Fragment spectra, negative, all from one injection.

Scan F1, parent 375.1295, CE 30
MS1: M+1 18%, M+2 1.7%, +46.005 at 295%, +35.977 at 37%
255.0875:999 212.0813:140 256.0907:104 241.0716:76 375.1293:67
Likely Riboflavin, Cc1cc2nc3c(=O)[nH]c(=O)nc-3n(CC(O)C(O)C(O)CO)c2cc1C (C17H20N4O6, [M-H]-). Class: Pteridines and derivatives. Retention time: 8.4 min.
Ranked candidates for C17H20N4O6 [M-H]-: Riboflavin, Cc1cc2nc3c(=O)[nH]c(=O)nc-3n(CC(O)C(O)C(O)CO)c2cc1C, p=0.79 | Cc1cc(CC(O)C(O)C(O)CO)c2nc3[nH]c(=O)[nH]c(=O)c3nc2c1C, p=0.07 | Cc1cc2nc(-c3nnco3)c(=O)n(CC(O)C(O)C(O)CO)c2cc1C, p=0.04 | other, p=0.10

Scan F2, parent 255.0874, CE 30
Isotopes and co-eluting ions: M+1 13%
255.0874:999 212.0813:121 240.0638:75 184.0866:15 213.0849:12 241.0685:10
Neutral losses: HNCO to 212.0813. [M-H]- of C13H12N4O2; best candidate, uncertain: Lumiflavin, Cc1cc2nc3c(O)nc(=O)nc-3n(C)c2cc1C. Retention time: 8.4 min.
Ranked candidates for C13H12N4O2 [M-H]-: Lumiflavin, Cc1cc2nc3c(O)nc(=O)nc-3n(C)c2cc1C, p=0.61 | 8-benzyl-3-methyl-7H-purine-2,6-dione, Cn1c(=O)[nH]c(=O)c2[nH]c(Cc3ccccc3)nc21, p=0.05 | 1,7,8-trimethylbenzo[g]pteridine-2,4-dione, Cc1cc2nc3c(=O)[nH]c(=O)n(C)c3nc2cc1C, p=0.04 | other, p=0.30

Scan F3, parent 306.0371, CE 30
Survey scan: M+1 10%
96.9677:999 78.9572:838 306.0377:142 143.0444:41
Likely formula C10H14NO8P ([M-H]-, ion C10H13NO8P-). Much of the strong signal is not assigned to this ion. Retention time: 8.5 min.

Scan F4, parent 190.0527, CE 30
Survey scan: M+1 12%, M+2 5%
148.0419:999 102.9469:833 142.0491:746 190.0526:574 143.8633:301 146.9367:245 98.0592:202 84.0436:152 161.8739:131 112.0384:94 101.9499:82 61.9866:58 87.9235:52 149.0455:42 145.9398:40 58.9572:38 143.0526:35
Neutral losses: C2H2O to 148.0419, CH4S to 142.0491. No confident formula. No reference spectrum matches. Retention time: 8.5 min.

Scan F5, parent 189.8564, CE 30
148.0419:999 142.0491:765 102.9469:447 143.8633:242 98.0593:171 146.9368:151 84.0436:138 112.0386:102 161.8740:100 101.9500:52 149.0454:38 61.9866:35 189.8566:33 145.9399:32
Reads as inorganic or metal-containing ion. This scan alone may not settle the call. The spectrum may be mixed. Retention time: 8.5 min.

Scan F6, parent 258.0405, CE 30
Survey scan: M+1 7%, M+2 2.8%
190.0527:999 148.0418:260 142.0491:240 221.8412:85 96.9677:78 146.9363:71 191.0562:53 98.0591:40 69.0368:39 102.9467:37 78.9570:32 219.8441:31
Likely N-acetyl-dl-methionine, CSCCC(NC(C)=O)C(=O)O (C7H13NO3S, [M-H+HCOONa]-). Class: Carboxylic acids and derivatives. Another ion of the same compound would help confirm this. Retention time: 8.5 min.

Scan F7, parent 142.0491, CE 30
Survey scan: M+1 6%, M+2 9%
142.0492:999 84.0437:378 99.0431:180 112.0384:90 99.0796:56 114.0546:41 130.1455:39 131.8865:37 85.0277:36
Neutral losses: CO to 114.0546, CH2O to 112.0384, HNCO to 99.0431. No confident formula. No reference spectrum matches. Retention time: 8.6 min.

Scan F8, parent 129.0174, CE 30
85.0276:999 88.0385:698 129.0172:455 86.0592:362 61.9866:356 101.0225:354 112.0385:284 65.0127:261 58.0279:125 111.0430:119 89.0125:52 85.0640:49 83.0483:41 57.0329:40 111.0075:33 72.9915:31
Neutral losses: CO to 101.0225, CO2 to 85.0276. No confident formula. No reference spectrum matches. The spectrum may be mixed. Retention time: 8.6 min.

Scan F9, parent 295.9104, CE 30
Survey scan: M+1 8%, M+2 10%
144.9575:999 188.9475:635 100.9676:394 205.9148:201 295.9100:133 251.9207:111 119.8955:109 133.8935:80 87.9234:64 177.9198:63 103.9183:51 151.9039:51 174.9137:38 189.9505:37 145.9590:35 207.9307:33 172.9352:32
Reads as inorganic or metal-containing ion. Retention time: 8.6 min.

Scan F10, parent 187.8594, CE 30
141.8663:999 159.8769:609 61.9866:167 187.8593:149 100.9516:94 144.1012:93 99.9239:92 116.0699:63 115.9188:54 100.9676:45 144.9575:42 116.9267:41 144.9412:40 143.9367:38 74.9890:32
Reads as inorganic or metal-containing ion. The spectrum may be mixed. Retention time: 8.6 min.

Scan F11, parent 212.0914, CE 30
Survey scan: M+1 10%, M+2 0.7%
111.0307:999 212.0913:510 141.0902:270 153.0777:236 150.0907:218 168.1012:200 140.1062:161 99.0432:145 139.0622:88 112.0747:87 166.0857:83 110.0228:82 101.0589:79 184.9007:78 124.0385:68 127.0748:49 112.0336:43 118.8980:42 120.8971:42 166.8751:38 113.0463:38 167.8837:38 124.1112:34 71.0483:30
Neutral losses: CO2 to 168.1012. No confident formula. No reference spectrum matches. Retention time: 8.6 min.

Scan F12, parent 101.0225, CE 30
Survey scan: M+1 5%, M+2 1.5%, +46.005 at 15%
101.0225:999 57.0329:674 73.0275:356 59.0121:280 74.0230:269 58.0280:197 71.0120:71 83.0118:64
Neutral losses: CO to 73.0275, CH2O to 71.0120, C2H2O to 59.0121, CO2 to 57.0329. No confident formula. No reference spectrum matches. Retention time: 8.6 min.

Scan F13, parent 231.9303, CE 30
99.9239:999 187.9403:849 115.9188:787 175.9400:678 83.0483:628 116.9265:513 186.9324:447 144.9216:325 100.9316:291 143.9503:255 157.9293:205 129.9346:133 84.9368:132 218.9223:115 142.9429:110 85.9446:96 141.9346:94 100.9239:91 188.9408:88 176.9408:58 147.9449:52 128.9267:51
Reads as inorganic or metal-containing ion. Retention time: 8.6 min.

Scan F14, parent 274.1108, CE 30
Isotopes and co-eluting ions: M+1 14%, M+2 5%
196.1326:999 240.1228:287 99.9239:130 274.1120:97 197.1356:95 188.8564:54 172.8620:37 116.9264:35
Neutral losses: H2S to 240.1228. Formula candidates: C12H20NO4S- 0.82. If right, neutral C12H21NO4S, [M-H]-. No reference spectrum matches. Retention time: 8.7 min.

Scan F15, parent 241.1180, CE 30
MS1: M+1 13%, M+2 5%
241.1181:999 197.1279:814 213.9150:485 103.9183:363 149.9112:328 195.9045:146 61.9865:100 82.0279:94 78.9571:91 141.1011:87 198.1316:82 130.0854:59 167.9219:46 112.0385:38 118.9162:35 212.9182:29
Neutral losses: CO2 to 197.1279. Ion formula C11H17N2O4-; adduct and structure open. This scan alone may not settle the call. Retention time: 8.7 min.

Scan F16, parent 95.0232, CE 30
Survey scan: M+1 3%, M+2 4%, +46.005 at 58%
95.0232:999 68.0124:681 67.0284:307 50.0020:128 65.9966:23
Neutral losses: HCN to 68.0124, CO to 67.0284, CH3NO to 50.0020. No confident formula. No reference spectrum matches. Retention time: 8.7 min.

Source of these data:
Species: Homo sapiens
Preparation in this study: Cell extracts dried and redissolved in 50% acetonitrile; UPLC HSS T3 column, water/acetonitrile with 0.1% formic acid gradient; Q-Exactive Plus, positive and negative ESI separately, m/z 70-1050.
This injection: method: negative mode, HSS T3 reversed phase; material: colorectal cancer cells; genotype: SIRT3 knockdown (shSIRT3); treatment: nicotinamide 10 mM for 6 h, then pyruvate deprivation; strain: RKO; time: 72 h pyruvate deprivation
Dataset: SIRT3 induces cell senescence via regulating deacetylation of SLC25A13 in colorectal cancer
